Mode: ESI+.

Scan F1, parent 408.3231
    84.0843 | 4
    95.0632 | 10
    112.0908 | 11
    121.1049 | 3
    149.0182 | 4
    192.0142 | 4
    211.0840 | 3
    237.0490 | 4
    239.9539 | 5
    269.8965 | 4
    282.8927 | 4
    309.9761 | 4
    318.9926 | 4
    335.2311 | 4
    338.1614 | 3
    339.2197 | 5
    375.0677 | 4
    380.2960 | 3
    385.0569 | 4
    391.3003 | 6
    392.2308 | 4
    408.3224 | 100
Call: Tentative composition C23H42N3O3+. This scan alone may not settle the call. It comes off at 220 s.

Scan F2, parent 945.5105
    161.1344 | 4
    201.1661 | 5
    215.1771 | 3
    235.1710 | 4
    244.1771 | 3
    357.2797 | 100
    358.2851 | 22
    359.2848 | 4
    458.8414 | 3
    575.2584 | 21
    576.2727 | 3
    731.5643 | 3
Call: Ion formula C48H81O14S2+; adduct and structure open. This scan alone may not settle the call. It comes off at 266 s.
Assigned peaks: 357.2797 C24H37O2+; 235.1710 C15H23O2+; 201.1661 C15H21+

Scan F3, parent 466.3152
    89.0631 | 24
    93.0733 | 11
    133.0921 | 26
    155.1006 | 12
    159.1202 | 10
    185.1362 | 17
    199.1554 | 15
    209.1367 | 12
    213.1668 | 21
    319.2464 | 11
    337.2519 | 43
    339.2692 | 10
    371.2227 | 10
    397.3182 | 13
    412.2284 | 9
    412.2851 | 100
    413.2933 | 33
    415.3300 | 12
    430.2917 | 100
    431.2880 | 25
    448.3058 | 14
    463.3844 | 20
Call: Ion formula C26H44NO6+; adduct and structure open. It comes off at 249 s.

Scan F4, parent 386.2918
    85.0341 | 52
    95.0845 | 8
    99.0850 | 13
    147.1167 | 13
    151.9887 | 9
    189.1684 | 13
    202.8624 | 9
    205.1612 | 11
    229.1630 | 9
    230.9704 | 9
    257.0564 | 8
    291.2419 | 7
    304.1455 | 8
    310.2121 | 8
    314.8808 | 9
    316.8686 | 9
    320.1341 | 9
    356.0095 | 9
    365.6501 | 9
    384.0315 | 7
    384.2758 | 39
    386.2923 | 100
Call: Tentative composition C21H40NO5+. This scan alone may not settle the call. It comes off at 249 s.

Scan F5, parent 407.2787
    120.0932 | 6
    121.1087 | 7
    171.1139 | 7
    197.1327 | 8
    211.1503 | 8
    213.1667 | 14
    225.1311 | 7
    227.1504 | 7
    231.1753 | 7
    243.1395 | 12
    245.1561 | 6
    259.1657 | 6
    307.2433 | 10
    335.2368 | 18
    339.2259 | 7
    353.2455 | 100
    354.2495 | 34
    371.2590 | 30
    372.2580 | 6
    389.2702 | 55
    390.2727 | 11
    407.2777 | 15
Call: Ion formula C24H39O5+; adduct and structure open. This scan alone may not settle the call. It comes off at 255 s.

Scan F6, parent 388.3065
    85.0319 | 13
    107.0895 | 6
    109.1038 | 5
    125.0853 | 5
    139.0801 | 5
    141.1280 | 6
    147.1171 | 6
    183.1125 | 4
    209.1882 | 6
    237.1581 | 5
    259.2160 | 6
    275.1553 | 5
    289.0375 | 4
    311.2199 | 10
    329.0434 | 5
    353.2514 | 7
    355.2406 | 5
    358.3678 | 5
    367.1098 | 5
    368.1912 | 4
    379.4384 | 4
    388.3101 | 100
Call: Tentative composition C21H42NO5+. This scan alone may not settle the call. It comes off at 265 s.

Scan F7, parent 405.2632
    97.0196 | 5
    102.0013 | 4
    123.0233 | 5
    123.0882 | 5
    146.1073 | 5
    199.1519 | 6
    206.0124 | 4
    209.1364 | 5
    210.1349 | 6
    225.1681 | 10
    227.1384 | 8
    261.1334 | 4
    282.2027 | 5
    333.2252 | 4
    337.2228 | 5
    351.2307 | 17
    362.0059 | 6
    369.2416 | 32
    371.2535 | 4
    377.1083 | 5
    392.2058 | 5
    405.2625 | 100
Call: Tentative composition C24H37O5+. It comes off at 245 s.

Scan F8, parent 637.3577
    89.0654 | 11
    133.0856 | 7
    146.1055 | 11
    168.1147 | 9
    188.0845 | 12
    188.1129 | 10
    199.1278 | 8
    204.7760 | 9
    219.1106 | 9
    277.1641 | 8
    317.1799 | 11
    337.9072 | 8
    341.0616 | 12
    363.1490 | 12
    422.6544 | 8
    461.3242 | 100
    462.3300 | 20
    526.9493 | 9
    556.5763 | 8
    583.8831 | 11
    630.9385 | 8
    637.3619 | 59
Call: Tentative composition C32H54NaO11+. This scan alone may not settle the call. It comes off at 246 s.
Assigned peaks: 637.3619 precursor; 461.3242 C26H46NaO5+ loss of C6H8O6; 277.1641 C13H25O6+; 133.0856 C6H13O3+

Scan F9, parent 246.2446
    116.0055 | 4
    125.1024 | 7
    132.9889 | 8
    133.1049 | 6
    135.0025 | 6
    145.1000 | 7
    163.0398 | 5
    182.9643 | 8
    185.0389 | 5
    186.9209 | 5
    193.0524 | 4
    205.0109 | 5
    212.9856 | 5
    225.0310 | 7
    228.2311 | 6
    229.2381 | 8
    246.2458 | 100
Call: Ion formula C14H32NO2+; adduct and structure open. This scan alone may not settle the call. It comes off at 235 s.

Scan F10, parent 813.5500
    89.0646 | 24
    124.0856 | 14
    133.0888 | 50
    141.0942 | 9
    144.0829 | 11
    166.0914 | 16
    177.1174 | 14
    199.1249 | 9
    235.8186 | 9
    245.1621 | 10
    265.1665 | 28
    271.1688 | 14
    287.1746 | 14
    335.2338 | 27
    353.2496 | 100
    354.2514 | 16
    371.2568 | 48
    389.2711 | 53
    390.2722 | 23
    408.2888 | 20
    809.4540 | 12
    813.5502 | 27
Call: Tentative composition C48H77O10+. It comes off at 255 s.

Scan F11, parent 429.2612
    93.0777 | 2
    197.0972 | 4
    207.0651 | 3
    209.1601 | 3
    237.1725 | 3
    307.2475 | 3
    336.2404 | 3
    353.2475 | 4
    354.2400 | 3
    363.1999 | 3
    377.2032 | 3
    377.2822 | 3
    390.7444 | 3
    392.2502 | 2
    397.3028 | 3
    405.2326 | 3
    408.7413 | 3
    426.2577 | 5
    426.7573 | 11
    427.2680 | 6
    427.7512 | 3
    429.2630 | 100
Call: Tentative composition C24H38NaO5+. This scan alone may not settle the call. It comes off at 255 s.

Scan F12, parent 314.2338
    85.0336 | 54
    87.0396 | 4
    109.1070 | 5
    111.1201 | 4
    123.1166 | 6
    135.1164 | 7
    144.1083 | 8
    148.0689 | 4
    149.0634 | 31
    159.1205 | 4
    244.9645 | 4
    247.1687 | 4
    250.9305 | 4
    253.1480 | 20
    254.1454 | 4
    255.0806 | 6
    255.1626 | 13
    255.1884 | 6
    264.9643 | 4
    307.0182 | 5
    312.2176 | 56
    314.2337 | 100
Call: Ion formula C17H32NO4+; adduct and structure open. This scan alone may not settle the call. It comes off at 241 s.

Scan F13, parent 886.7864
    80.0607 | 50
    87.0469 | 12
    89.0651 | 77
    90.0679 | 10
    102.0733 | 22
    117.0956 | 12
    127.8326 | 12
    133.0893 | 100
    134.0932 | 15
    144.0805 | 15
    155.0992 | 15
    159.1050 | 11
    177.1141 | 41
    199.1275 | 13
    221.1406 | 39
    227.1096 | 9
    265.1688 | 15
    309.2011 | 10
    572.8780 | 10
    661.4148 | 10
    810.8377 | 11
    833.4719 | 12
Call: Tentative composition C56H104NO6+. It comes off at 258 s.

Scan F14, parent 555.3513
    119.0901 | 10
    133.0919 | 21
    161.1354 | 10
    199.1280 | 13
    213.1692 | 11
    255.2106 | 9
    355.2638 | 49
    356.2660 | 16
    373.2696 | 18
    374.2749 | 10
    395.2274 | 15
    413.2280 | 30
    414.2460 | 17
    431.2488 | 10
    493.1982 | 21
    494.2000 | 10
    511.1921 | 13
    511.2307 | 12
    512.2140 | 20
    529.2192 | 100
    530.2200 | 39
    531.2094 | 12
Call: Tentative composition C30H51O9+. This scan alone may not settle the call. Some main peaks are unassigned, so the spectrum may be mixed. It comes off at 269 s.

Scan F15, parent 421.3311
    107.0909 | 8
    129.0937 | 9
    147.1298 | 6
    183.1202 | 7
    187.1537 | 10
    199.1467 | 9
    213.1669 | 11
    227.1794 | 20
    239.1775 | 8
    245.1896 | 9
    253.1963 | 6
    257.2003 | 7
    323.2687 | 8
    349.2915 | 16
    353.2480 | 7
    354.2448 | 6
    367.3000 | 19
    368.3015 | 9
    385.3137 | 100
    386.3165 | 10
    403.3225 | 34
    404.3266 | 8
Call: Ion formula C26H45O4+; adduct and structure open. This scan alone may not settle the call. It comes off at 267 s.
Assigned peaks: 403.3225 C26H43O3+ loss of H2O; 385.3137 C26H41O2+ loss of 2 H2O; 367.3000 C26H39O+ loss of 3 H2O; 349.2915 C26H37+ loss of H8O4; 245.1896 C17H25O+ loss of C9H20O3; 227.1794 C17H23+ loss of C9H22O4; 213.1669 C16H21+
Ranked candidates for C26H44O4 [M+H]+: Obeticholic acid, CCC1C(O)C2C3CCC(C(C)CCC(=O)O)C3(C)CCC2C2(C)CCC(O)CC12 0.30; COC(=O)CCC(C)C1CCC2C3C(CCC12C)C1(C)CCC(O)CC1CC3(C)O 0.17; CCC1(O)CC2CC(O)CCC2(C)C2CCC3(C)C(C(C)CCC(=O)O)CCC3C21 0.10; other 0.43

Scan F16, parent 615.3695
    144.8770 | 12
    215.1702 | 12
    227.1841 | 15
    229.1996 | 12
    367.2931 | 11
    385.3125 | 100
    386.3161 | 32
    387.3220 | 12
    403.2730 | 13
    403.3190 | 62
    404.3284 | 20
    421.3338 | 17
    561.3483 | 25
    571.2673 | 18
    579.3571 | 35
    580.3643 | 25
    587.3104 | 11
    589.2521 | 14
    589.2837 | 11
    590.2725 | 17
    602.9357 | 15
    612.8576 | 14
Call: Ion formula C32H55O11+; adduct and structure open. This scan alone may not settle the call. It comes off at 247 s.

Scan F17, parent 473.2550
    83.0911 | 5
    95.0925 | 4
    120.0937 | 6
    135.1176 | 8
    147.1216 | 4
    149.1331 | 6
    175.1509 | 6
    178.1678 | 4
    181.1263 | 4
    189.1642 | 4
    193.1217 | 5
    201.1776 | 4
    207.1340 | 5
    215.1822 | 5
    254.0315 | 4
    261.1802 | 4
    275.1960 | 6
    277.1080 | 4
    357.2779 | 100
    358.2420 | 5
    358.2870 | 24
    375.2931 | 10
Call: Ion formula C24H41O7S+; adduct and structure open. This scan alone may not settle the call. Some main peaks are unassigned, so the spectrum may be mixed. It comes off at 264 s.

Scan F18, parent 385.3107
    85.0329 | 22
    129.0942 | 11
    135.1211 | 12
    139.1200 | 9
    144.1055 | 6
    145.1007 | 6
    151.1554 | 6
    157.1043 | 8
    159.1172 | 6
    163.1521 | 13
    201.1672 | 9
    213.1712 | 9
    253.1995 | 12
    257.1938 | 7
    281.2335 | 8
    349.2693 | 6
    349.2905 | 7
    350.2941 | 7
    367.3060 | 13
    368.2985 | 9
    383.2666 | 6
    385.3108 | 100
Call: Ion formula C26H41O2+; adduct and structure open. This scan alone may not settle the call. It comes off at 267 s.

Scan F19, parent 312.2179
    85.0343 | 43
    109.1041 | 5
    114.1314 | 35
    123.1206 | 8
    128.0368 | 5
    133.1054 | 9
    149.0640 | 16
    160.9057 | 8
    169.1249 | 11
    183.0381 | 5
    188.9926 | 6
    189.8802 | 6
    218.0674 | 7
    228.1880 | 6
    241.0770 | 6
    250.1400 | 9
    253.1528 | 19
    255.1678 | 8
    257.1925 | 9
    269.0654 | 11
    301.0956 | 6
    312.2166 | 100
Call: Ion formula C17H30NO4+; adduct and structure open. This scan alone may not settle the call. Some main peaks are unassigned, so the spectrum may be mixed. It comes off at 244 s.

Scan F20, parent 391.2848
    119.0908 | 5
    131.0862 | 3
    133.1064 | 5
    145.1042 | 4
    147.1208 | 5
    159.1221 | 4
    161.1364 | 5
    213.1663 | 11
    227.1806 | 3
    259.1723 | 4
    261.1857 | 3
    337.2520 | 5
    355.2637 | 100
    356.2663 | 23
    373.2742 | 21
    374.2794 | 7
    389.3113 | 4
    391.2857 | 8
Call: [M+H-H2O]+ of C24H40O5; probably cholic acid, CC(CCC(=O)O)C1CCC2C3C(O)CC4CC(O)CCC4(C)C3CC(O)C12C or a near isomer. Class: Steroids and steroid derivatives. It comes off at 272 s.
Assigned peaks: 391.2857 precursor; 373.2742 C24H37O3+ loss of H2O; 355.2637 C24H35O2+ loss of 2 H2O; 337.2520 C24H33O+ loss of 3 H2O; 213.1663 C16H21+ loss of C8H18O4
Ranked candidates: cholic acid, CC(CCC(=O)O)C1CCC2C3C(O)CC4CC(O)CCC4(C)C3CC(O)C12C as [M+H-H2O]+ 0.36; CC(CCC(=O)O)C1CCC2C3CCC4CC(O)CCC4(C)C34OC4CC12C as [M+H]+ 0.04; 3beta-Hydroxy-11-oxo-5beta-cholan-24-oic Acid, CC(CCC(=O)O)C1CCC2C3CCC4CC(O)CCC4(C)C3C(=O)CC12C as [M+H]+ 0.04; CC(CCC(=O)O)C1CCC2C3C(O)CC4CC(O)CCC4(C)C3C(O)CC12C as [M+H-H2O]+ 0.04; 3alpha,12alpha,15alpha-Trihydroxy-5beta-cholan-24-oic Acid, CC(CCC(=O)O)C1CC(O)C2C3CCC4CC(O)CCC4(C)C3CC(O)C12C as [M+H-H2O]+ 0.04; other 0.48

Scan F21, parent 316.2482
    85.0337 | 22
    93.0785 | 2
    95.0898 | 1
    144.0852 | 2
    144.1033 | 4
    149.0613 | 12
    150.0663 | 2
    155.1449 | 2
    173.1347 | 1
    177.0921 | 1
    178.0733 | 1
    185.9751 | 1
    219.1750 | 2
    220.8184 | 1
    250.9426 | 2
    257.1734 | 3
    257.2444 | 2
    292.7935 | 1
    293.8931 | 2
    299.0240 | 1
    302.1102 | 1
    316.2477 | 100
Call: Ion formula C17H34NO4+; adduct and structure open. It comes off at 259 s.

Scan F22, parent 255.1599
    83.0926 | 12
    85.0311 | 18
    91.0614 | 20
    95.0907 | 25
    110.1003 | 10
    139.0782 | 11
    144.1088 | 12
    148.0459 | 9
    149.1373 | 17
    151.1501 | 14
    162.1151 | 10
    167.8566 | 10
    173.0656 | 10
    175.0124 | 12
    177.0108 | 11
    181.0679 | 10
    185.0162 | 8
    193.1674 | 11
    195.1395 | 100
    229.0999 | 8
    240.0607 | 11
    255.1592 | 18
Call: Tentative composition C14H23O4+. Some main peaks are unassigned, so the spectrum may be mixed. It comes off at 259 s.

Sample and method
Species: Homo sapiens
MS platform: impact
Run details: material: feces; method: C18 reverse phase, ESI positive, Maxis Impact HD; time: day 2; extract: ethanol-water (9:1); clinical group: healthy
Data set: Malawi Legume Study
Keywords: Stool, metabolomics
